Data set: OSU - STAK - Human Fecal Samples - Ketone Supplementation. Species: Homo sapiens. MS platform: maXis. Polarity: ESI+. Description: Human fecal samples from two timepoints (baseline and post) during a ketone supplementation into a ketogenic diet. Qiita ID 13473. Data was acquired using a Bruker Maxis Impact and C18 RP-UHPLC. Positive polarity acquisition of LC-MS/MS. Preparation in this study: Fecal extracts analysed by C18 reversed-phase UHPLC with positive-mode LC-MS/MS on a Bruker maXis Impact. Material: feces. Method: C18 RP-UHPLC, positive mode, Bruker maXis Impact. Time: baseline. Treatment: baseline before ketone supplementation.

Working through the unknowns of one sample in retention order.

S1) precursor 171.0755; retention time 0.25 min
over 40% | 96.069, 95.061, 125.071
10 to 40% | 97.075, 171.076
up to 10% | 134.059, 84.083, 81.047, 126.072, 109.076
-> Best ion formula, uncertain: C7H11N2O3+. This spectrum alone may not be enough to confirm it.

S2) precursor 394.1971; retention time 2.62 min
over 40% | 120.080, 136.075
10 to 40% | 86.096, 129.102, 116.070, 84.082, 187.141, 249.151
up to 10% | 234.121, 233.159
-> Low-mass fragments fit 129.102 C6H13N2O+, 120.080 C8H10N+, 116.070 C5H10NO2+, 86.096 C5H12N+. Formula: undetermined. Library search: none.

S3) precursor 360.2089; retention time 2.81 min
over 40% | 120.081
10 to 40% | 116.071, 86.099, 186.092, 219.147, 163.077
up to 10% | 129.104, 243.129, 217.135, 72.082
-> Low-mass fragments fit 120.081 C8H10N+, 116.071 C5H10NO2+. Formula: undetermined. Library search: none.
